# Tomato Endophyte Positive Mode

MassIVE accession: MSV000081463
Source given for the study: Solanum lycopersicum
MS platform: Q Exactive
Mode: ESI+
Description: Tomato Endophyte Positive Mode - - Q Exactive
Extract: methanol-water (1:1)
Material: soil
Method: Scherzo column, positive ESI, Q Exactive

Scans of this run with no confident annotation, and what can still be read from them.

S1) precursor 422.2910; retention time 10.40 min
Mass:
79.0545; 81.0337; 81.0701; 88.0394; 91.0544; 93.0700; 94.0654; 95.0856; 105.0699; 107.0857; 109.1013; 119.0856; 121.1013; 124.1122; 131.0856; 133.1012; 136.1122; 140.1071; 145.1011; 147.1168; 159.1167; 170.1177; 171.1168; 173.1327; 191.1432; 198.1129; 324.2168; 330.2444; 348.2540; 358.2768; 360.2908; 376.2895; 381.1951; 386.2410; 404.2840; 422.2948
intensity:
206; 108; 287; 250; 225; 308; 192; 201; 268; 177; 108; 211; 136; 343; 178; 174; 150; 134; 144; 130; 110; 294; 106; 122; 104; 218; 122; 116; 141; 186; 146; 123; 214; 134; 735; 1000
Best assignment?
By mass alone: 173.1327 C13H17+, 171.1168 C13H15+, 159.1167 C12H15+, 147.1168 C11H15+, 145.1011 C11H13+, 140.1071 C8H14NO+, 136.1122 C9H14N+, 133.1012 C10H13+, 131.0856 C10H11+, 124.1122 C8H14N+, 121.1013 C9H13+, 119.0856 C9H11+, 109.1013 C8H13+, 107.0857 C8H11+, 105.0699 C8H9+, 95.0856 C7H11+, 94.0654 C6H8N+, 93.0700 C7H9+, 91.0544 C7H7+, 88.0394 C3H6NO2+, 81.0701 C6H9+, 81.0337 C5H5O+, 79.0545 C6H7+. Commonly read as 91.0544 (benzyl or tropylium), though other structures fit.

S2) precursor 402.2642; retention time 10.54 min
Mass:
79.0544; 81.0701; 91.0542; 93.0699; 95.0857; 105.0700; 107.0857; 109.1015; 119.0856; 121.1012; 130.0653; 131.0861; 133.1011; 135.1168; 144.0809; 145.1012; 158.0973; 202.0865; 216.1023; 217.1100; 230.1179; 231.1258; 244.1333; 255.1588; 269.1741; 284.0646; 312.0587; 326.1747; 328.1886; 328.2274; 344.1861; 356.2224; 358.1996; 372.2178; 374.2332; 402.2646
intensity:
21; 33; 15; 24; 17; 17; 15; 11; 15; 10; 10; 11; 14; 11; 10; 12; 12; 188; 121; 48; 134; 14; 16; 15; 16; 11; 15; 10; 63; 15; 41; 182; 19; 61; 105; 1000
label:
C6H7+; C6H9+; C7H7+; C7H9+; C7H11+; C8H9+; C8H11+; C8H13+; C9H11+; C9H13+; C9H8N+; C10H11+; C10H13+; C10H15+; C10H10N+; C11H13+; C11H12N+; C12H12NO2+; C13H14NO2+; C13H15NO2+•; C14H16NO2+; -; C15H18NO2+; C14H23O4+; C15H25O4+; -; -; -; -; C21H30NO2+; C20H26NO4+; C22H30NO3+; -; C22H30NO4+; C22H32NO4+; C24H36NO4+ (precursor)
Identity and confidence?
Best ion formula, uncertain: C24H36NO4+. Confidence 0.83.
Possible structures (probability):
  Aspochalasin D, CC1=CC2C=C(C)C(C)C3C(CC(C)C)N=C(O)C23C(=O)C=CC(O)C(O)CC1 as [M+H]+, p=0.10
  Resibufogenin, CC12CCC(O)CC1CCC1C2CCC2(C)C(c3ccc(=O)oc3)CC3OC312 as [M+NH4]+, p=0.04
  none of these, p=0.86

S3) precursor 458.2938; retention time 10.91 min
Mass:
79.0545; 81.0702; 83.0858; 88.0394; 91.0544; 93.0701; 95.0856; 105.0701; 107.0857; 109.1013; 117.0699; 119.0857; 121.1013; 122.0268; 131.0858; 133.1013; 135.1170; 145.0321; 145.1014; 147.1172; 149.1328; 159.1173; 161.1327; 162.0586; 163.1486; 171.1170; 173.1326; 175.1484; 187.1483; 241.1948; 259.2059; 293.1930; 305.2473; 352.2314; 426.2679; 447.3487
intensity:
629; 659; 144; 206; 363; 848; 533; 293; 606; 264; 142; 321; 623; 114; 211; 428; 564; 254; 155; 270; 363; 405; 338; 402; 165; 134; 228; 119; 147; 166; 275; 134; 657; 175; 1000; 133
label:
C6H7+; C6H9+; C6H11+; C3H6NO2+; C7H7+; C7H9+; C7H11+; C8H9+; C8H11+; C8H13+; C9H9+; C9H11+; C9H13+; C3H8NO2S+; C10H11+; C10H13+; C10H15+; C6H9O2S+; C11H13+; C11H15+; C11H17+; C12H15+; C12H17+; C6H12NO2S+; C12H19+; C13H15+; C13H17+; C13H19+; C14H19+; C18H25+; C18H27O+; C18H29OS+; C20H33O2+; C20H34NO2S+; C23H40NO4S+; -
Identity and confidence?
Best ion formula, uncertain: C24H44NO5S+. Confidence 0.82.

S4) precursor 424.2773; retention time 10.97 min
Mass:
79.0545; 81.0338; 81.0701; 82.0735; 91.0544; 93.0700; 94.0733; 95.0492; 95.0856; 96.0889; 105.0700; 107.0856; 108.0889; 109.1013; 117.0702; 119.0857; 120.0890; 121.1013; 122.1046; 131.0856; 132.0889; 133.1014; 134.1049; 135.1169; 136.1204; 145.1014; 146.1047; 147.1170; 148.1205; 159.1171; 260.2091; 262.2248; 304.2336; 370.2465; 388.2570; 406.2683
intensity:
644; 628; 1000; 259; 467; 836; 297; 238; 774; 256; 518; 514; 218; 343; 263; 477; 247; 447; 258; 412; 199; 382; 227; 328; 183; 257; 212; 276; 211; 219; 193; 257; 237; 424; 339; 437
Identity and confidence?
Best ion formula, uncertain: C24H39O6+. The selected precursor is its M+1 isotope peak. Confidence 0.88.

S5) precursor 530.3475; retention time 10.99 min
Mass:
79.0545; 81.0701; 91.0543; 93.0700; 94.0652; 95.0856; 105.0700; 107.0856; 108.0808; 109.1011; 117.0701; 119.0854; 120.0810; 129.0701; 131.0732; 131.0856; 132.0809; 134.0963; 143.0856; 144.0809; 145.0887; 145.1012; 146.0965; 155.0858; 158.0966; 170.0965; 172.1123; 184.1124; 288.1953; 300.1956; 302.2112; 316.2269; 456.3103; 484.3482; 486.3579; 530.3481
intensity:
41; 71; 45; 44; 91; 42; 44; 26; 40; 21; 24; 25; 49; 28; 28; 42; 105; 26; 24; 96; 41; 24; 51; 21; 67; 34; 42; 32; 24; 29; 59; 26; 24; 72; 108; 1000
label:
C6H7+; C6H9+; C7H7+; C7H9+; C6H8N+; C7H11+; C8H9+; C8H11+; C7H10N+; C8H13+; C9H9+; C9H11+; C8H10N+; C10H9+; C9H9N+•; C10H11+; C9H10N+; C9H12N+; C11H11+; C10H10N+; C10H11N+•; C11H13+; C10H12N+; C12H11+; C11H12N+; C12H12N+; C12H14N+; C13H14N+; C18H26NO2+; C19H26NO2+; C19H28NO2+; C20H30NO2+; C28H42NO4+; -; C30H48NO4+; C31H48NO6+ (precursor)
What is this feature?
Best ion formula, uncertain: C31H48NO6+. Confidence 0.76.

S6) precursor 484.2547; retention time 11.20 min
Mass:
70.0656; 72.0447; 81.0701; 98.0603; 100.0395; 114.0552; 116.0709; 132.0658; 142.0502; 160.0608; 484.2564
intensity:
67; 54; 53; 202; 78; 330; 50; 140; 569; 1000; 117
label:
C4H8N+; C3H6NO+; C6H9+; C5H8NO+; C4H6NO2+; C5H8NO2+; C5H10NO2+; C5H10NO3+; C6H8NO3+; C6H10NO4+; C24H38NO9+ (precursor)
Identity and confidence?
Best ion formula, uncertain: C24H38NO9+. Confidence 0.76.

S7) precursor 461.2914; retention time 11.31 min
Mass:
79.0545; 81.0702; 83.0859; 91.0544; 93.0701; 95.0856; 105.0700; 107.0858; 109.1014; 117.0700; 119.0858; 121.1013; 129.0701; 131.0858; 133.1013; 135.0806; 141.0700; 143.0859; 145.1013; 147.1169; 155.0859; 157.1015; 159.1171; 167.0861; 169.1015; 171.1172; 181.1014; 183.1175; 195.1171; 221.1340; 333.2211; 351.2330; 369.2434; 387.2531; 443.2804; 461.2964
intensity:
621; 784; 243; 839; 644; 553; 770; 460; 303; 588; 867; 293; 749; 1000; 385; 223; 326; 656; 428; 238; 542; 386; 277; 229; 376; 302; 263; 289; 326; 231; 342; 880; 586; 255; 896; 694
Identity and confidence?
Neutral losses: H2O to 443.2804. Formula candidates: C27H41O6+ (score 0.64, explains 100%); C28H37N4O2+ (score 0.10, explains 95%). Assuming C27H41O6+: fragments: 443.2804 C27H39O5+, 387.2531 C24H35O4+, 369.2434 C24H33O3+, 351.2330 C24H31O2+, 333.2211 C24H29O+, 195.1171 C15H15+, 183.1175 C14H15+, 181.1014 C14H13+, 171.1172 C13H15+, 169.1015 C13H13+, 167.0861 C13H11+, 159.1171 C12H15+, 157.1015 C12H13+, 155.0859 C12H11+, 147.1169 C11H15+, 145.1013 C11H13+, 143.0859 C11H11+, 141.0700 C11H9+, 135.0806 C9H11O+, 133.1013 C10H13+, 131.0858 C10H11+, 129.0701 C10H9+, 121.1013 C9H13+, 119.0858 C9H11+, 117.0700 C9H9+, 109.1014 C8H13+, 107.0858 C8H11+, 105.0700 C8H9+, 95.0856 C7H11+, 93.0701 C7H9+, 91.0544 C7H7+, 83.0859 C6H11+, 81.0702 C6H9+, 79.0545 C6H7+.

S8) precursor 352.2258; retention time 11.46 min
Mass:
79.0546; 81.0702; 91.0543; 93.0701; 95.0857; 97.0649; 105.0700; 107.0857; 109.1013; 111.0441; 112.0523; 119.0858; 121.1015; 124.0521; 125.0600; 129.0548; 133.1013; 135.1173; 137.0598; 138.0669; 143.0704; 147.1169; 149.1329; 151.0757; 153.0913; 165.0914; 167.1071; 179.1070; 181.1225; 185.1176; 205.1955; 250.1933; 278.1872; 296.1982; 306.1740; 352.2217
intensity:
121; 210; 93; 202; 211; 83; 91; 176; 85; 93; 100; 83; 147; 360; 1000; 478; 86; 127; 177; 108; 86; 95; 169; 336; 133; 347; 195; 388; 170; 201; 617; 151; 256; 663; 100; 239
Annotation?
By mass alone: 149.1329 C11H17+, 147.1169 C11H15+, 143.0704 C7H11O3+, 135.1173 C10H15+, 133.1013 C10H13+, 129.0548 C6H9O3+, 125.0600 C7H9O2+, 121.1015 C9H13+, 119.0858 C9H11+, 111.0441 C6H7O2+, 109.1013 C8H13+, 107.0857 C8H11+, 105.0700 C8H9+, 97.0649 C6H9O+, 95.0857 C7H11+, 93.0701 C7H9+, 91.0543 C7H7+, 81.0702 C6H9+, 79.0546 C6H7+. Formula candidates: C16H35NO5P+ (score 0.20, explains 100%).

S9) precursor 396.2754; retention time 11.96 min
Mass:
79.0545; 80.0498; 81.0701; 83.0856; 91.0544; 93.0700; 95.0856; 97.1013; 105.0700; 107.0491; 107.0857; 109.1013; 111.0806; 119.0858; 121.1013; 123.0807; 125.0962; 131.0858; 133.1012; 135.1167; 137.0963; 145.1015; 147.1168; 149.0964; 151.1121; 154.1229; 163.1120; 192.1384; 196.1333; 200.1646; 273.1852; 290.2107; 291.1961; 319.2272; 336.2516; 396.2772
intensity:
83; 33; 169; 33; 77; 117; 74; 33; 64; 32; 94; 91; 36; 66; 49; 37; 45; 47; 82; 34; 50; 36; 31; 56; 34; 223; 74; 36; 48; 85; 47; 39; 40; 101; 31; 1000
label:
C6H7+; -; C6H9+; C6H11+; C7H7+; C7H9+; C7H11+; C7H13+; C8H9+; C7H7O+; C8H11+; C8H13+; C7H11O+; C9H11+; C9H13+; C8H11O+; C8H13O+; C10H11+; C10H13+; C10H15+; C9H13O+; C11H13+; C11H15+; C10H13O+; C10H15O+; C9H16NO+; C11H15O+; C12H18NO+; C11H18NO2+; C11H22NO2+; -; C18H28NO2+; C18H27O3+; C20H31O3+; -; C22H38NO5+ (precursor)
Best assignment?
Best ion formula, uncertain: C22H38NO5+. This spectrum alone may not be enough to confirm it. Confidence 0.62.

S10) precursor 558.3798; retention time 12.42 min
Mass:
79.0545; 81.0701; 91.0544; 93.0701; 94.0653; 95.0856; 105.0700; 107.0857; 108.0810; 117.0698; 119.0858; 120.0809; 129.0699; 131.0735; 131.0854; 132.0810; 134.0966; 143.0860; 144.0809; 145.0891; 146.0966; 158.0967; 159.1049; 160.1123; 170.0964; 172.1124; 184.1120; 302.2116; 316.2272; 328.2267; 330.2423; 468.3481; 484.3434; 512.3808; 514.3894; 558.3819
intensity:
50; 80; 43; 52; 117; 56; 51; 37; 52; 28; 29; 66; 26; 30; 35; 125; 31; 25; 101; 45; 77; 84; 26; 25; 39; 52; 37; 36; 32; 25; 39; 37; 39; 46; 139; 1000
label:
C6H7+; C6H9+; C7H7+; C7H9+; C6H8N+; C7H11+; C8H9+; C8H11+; C7H10N+; C9H9+; C9H11+; C8H10N+; C10H9+; C9H9N+•; C10H11+; C9H10N+; C9H12N+; C11H11+; C10H10N+; C10H11N+•; C10H12N+; C11H12N+; C11H13N+•; C11H14N+; C12H12N+; C12H14N+; C13H14N+; C19H28NO2+; C20H30NO2+; C21H30NO2+; C21H32NO2+; C30H46NO3+; C30H46NO4+; -; C32H52NO4+; C33H52NO6+ (precursor)
Identity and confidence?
Best ion formula, uncertain: C33H52NO6+. Confidence 0.78.

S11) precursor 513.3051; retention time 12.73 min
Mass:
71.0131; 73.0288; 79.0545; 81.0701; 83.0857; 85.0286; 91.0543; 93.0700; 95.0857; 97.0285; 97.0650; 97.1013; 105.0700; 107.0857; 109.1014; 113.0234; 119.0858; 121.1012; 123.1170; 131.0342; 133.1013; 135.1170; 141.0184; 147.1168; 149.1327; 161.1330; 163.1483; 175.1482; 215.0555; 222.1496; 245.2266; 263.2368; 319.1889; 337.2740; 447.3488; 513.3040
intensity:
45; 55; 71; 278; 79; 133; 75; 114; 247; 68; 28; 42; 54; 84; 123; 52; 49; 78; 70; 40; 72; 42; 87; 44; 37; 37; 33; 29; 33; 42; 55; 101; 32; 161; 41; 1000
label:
C3H3O2+; C3H5O2+; C6H7+; C6H9+; C6H11+; C4H5O2+; C7H7+; C7H9+; C7H11+; C5H5O2+; C6H9O+; C7H13+; C8H9+; C8H11+; C8H13+; C5H5O3+; C9H11+; C9H13+; C9H15+; C5H7O4+; C10H13+; C10H15+; C6H5O4+; C11H15+; C11H17+; C12H17+; C12H19+; C13H19+; C9H11O6+; -; C18H29+; C18H31O+; -; C21H37O3+; -; C27H45O9+ (precursor)
What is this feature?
Tentatively CCCCCCCCC=CCCCCCCCC(=O)OCC(O)COC(=O)CC(O)(CC(=O)O)C(=O)O or a related isomer (C27H46O10, [M+H-H2O]+). Class: Fatty Acyls. Confidence 0.51.

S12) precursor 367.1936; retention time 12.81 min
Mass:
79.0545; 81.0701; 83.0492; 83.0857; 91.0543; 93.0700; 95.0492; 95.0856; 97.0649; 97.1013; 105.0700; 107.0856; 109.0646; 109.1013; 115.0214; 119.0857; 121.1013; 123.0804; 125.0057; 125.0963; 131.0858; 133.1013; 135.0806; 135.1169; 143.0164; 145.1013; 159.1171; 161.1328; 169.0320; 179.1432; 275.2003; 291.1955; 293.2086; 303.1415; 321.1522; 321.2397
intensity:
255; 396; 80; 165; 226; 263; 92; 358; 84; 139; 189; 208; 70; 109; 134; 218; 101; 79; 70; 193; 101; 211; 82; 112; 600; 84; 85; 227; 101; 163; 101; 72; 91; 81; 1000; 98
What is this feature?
Neutral losses: C2H6O to 321.1522. Formula candidates: C20H31O4S+ (score 0.82, explains 100%). If right, neutral C20H30O4S, [M+H]+. Assuming C20H31O4S+: assigned ions: 321.1522 C18H25O3S+, 303.1415 C18H23O2S+, 291.1955 C18H27O3+, 275.2003 C18H27O2+, 179.1432 C12H19O+, 169.0320 C8H9O2S+, 161.1328 C12H17+, 159.1171 C12H15+, 145.1013 C11H13+, 143.0164 C6H7O2S+, 135.1169 C10H15+, 135.0806 C9H11O+, 133.1013 C10H13+, 131.0858 C10H11+, 125.0963 C8H13O+, 125.0057 C6H5OS+, 123.0804 C8H11O+, 121.1013 C9H13+, 119.0857 C9H11+, 115.0214 C5H7OS+, 109.1013 C8H13+, 109.0646 C7H9O+, 107.0856 C8H11+, 105.0700 C8H9+, 97.1013 C7H13+, 97.0649 C6H9O+, 95.0856 C7H11+, 95.0492 C6H7O+, 93.0700 C7H9+, 91.0543 C7H7+, 83.0857 C6H11+, 83.0492 C5H7O+, 81.0701 C6H9+, 79.0545 C6H7+.

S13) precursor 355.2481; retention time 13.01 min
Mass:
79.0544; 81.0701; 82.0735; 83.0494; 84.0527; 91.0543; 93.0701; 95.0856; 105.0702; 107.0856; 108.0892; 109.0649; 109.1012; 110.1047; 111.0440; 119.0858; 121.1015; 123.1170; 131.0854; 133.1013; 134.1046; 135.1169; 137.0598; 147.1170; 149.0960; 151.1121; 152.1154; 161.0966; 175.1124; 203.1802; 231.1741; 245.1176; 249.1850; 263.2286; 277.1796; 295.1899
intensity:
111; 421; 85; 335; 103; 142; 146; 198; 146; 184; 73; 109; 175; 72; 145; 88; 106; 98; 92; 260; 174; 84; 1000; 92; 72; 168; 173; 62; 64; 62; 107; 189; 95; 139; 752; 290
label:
C6H7+; C6H9+; -; C5H7O+; -; C7H7+; C7H9+; C7H11+; C8H9+; C8H11+; -; C7H9O+; C8H13+; -; C6H7O2+; C9H11+; C9H13+; C9H15+; C10H11+; C10H13+; -; C10H15+; C8H9O2+; C11H15+; C10H13O+; C10H15O+; -; C11H13O+; C12H15O+; C15H23+; -; -; C16H25O2+; -; C17H25O3+; C17H27O4+
What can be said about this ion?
Likely formula C20H34O5 ([M+H]+, ion C20H35O5+). Confidence 0.84.

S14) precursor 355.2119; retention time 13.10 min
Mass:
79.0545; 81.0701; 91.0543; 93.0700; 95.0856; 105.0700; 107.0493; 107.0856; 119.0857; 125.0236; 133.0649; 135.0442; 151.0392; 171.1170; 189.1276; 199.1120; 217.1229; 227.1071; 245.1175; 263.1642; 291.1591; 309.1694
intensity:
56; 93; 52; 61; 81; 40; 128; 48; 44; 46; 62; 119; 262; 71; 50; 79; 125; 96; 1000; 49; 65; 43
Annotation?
Best ion formula, uncertain: C19H31O6+. Some main peaks are unassigned, so the spectrum may be mixed.

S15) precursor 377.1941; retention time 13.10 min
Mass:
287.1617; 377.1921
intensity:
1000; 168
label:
C16H24NaO3+; C19H30NaO6+ (precursor)
What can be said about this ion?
Best ion formula, uncertain: C19H30NaO6+. Confidence 0.71.
